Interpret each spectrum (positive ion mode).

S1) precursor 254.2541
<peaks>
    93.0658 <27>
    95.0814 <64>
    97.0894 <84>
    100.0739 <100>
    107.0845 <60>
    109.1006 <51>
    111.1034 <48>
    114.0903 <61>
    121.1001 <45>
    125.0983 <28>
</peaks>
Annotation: No formula scored well. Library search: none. Retention time: 1124 s.

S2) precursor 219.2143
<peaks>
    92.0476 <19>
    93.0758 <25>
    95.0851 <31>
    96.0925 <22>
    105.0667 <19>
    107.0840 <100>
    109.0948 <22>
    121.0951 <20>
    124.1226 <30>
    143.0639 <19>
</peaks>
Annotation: No formula scored well. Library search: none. Retention time: 1125 s.

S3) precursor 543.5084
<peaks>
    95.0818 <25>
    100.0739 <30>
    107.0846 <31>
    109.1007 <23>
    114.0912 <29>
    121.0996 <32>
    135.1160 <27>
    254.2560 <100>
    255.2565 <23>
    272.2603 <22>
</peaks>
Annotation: No formula scored well. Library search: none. Retention time: 1128 s.

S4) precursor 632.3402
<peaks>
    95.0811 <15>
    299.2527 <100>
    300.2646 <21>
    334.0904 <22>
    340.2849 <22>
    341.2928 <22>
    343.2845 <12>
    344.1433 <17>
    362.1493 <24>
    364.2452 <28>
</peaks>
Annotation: Candidate ion formulas, none certain: C29H50N3O12+ (score 0.09, explains 92%). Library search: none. Retention time: 1128 s.

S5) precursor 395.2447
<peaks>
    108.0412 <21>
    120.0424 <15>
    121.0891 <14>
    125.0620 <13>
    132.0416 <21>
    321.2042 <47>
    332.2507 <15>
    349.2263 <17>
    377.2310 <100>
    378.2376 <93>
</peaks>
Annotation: Precursor loses H2O to 377.2310. No formula scored well. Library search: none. Retention time: 1130 s.

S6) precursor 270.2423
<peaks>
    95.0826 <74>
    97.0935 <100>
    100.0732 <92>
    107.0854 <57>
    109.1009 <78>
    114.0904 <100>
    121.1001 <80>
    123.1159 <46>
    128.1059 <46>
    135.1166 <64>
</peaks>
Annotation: Tentative composition C16H32NO2+. Retention time: 1133 s.

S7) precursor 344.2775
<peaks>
    91.0504 <26>
    95.0812 <58>
    105.0678 <25> C8H9+
    107.0852 <19> C8H11+
    109.1022 <35> C8H13+
    114.0875 <19>
    121.0991 <30> C9H13+
    266.2463 <100> C17H32NO+
    267.2439 <20>
    284.2568 <40> C17H34NO2+
</peaks>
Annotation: Tentative composition C19H38NO4+. Estimated probability 0.58. Retention time: 1136 s.

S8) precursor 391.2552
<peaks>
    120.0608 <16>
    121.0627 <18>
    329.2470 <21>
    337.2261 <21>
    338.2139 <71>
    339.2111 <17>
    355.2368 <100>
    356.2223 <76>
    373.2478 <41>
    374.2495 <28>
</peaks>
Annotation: Candidate ion formulas, none certain: C22H35N2O4+ (score 0.13, explains 72%). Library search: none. Retention time: 1137 s.

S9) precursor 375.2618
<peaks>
    120.0747 <7>
    284.1693 <3>
    302.1740 <3>
    320.1895 <11>
    340.2272 <12> C22H30NO2+
    342.2057 <3>
    357.2488 <7> C22H33N2O2+
    358.2355 <100> C22H32NO3+
    359.2370 <15>
    375.2625 <83> precursor
</peaks>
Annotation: Tentative composition C22H35N2O3+. Estimated probability 0.60. Retention time: 1139 s.

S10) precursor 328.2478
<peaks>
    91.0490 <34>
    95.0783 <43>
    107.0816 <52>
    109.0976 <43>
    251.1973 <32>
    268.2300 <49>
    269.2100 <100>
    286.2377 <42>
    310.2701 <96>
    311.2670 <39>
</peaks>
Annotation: Tentative composition C18H34NO4+. This spectrum alone may not be enough to confirm it. Much of the strong signal is not assigned to this ion. Retention time: 1143 s.

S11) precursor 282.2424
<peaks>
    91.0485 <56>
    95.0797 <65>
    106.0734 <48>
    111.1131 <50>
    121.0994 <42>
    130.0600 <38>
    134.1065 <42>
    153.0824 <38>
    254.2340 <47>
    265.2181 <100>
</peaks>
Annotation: Tentative composition C17H32NO2+. This scan alone may not settle the call. Much of the strong signal is not assigned to this ion. Retention time: 1144 s.

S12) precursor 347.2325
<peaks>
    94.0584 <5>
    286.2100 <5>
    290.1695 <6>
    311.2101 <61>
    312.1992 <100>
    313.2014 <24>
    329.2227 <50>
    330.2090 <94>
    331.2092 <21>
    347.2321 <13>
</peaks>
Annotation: Composition C20H31N2O3+; not identified further. Retention time: 1148 s.

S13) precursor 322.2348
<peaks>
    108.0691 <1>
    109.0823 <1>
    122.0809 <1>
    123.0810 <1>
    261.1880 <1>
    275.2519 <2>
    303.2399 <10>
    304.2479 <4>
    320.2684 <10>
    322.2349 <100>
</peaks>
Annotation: Composition C17H33NNaO3+; not identified further. Another ion of the same compound would help confirm this. Retention time: 1149 s.

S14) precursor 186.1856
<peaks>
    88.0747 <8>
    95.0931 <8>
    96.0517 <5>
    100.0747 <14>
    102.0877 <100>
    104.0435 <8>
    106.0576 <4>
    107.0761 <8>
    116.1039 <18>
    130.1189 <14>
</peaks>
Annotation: Likely formula C11H23NO ([M+H]+, ion C11H24NO+). Much of the strong signal is not assigned to this ion. Retention time: 1150 s.

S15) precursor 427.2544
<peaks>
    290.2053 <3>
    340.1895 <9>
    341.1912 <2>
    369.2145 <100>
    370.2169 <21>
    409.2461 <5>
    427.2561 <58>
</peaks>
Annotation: Candidate ion formulas, none certain: C19H39O10+ (score 0.71, explains 91%); C20H35N4O6+ (score 0.17, explains 95%). Top candidate: [M+H]+ of C19H38O10. Under C19H39O10+: fragment formulas: 409.2461 C19H37O9+, 369.2145 C16H33O9+. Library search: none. Retention time: 1150 s.

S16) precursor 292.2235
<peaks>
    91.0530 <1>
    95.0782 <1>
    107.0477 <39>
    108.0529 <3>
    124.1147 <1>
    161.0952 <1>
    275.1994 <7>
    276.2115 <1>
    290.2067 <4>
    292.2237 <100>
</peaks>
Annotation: Candidate ion formulas, none certain: C13H30N3O4+ (score 0.15, explains 56%). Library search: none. Retention time: 1157 s.

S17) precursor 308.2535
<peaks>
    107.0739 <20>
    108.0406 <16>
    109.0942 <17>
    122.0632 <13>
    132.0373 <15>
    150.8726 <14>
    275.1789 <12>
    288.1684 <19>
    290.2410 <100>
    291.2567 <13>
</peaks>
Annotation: Precursor loses H2O to 290.2410. Candidate ion formulas, none certain: C14H34N3O4+ (score 0.16, explains 41%). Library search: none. Retention time: 1158 s.

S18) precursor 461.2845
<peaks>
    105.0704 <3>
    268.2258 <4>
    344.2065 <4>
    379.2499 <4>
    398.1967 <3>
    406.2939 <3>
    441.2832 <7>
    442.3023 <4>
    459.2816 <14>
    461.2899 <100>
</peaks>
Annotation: No formula scored well. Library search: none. Retention time: 1158 s.

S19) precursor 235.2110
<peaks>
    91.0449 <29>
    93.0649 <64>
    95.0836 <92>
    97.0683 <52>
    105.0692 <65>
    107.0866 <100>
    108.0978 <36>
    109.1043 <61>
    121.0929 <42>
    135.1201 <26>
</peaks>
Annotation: No formula scored well. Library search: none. Retention time: 1161 s.

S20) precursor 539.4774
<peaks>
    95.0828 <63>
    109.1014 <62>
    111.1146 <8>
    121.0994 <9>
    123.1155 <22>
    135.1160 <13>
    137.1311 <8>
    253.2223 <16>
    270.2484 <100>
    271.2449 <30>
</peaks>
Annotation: Low-mass fragments fit 111.1146 C8H15+, 109.1014 C8H13+. No formula scored well. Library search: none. Retention time: 1162 s.

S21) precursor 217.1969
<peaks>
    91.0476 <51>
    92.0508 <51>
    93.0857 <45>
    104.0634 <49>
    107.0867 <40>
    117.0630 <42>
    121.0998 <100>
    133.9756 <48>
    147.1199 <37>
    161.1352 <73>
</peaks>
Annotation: Low-mass fragments fit 107.0867 C8H11+. No formula scored well. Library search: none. Retention time: 1163 s.

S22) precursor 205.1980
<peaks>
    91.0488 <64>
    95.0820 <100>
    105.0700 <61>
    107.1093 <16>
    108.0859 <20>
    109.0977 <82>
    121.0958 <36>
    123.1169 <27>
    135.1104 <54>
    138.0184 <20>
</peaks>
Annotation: No formula scored well. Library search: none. Retention time: 1169 s.

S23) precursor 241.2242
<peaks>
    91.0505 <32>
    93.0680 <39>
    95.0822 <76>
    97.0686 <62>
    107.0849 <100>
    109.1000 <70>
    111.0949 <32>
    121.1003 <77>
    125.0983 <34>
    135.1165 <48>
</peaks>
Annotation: No formula scored well. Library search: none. Retention time: 1170 s.

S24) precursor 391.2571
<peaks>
    106.0644 <6> C7H8N+
    132.0415 <7>
    330.2402 <13> C21H32NO2+
    338.2112 <9> C22H28NO2+
    347.2659 <15> C21H35N2O2+
    355.2380 <18> C22H31N2O2+
    356.2233 <100> C22H30NO3+
    357.2232 <19>
    373.2517 <10>
    374.2419 <8>
</peaks>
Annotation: Tentative composition C22H35N2O4+. Estimated probability 0.58. Retention time: 1173 s.

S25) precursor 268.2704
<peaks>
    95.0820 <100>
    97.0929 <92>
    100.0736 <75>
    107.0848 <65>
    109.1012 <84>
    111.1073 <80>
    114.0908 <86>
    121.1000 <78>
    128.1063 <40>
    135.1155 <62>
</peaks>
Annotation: No formula scored well. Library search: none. Retention time: 1174 s.

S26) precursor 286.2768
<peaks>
    95.0822 <19>
    97.0931 <17>
    100.0734 <13> C5H10NO+
    107.0845 <10> C8H11+
    109.0998 <14> C8H13+
    114.0929 <12>
    128.1060 <8> C7H14NO+
    135.1160 <8> C10H15+
    268.2626 <100> C17H34NO+
    269.2670 <26>
</peaks>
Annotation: Likely formula C17H35NO2 ([M+H]+, ion C17H36NO2+). Estimated probability 0.80. Retention time: 1175 s.

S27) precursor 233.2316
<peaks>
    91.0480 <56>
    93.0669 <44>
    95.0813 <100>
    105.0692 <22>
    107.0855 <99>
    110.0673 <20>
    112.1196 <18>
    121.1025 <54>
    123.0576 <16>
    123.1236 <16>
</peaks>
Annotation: No formula scored well. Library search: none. Retention time: 1176 s.

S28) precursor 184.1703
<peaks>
    100.0747 <100> C5H10NO+
    102.0919 <57> C5H12NO+
    108.0457 <29>
    109.1004 <30> C8H13+
    128.1070 <42> C7H14NO+
    130.1553 <47>
    149.1396 <35>
</peaks>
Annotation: Likely formula C11H21NO ([M+H]+, ion C11H22NO+). Estimated probability 0.90. Retention time: 1178 s.

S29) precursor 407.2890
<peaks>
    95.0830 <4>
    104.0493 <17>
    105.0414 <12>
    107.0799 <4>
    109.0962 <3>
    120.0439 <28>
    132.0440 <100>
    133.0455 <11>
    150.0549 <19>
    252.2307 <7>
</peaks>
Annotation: Candidate ion formulas, none certain: C23H39N2O4+ (score 0.33, explains 74%). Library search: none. Retention time: 1189 s.

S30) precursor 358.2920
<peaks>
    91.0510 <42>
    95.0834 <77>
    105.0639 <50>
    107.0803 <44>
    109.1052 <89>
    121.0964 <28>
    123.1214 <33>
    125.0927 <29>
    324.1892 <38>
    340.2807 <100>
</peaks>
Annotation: Precursor loses H2O to 340.2807. Low-mass fragments fit 105.0639 C3H9N2O2+. No formula scored well. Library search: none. Retention time: 1194 s.

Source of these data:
Source: Bacteria (unidentified marine isolate)
Instrument: micrOTOF-Q II
Run details: medium: A1 liquid medium; insecticidal activity class: C; method: C18 reverse phase, ESI positive, micrOTOF-Q II; extract: ethyl acetate; material: bacterial culture extract
Data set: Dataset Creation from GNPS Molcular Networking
Keywords: Marine, Bacteria
Accession: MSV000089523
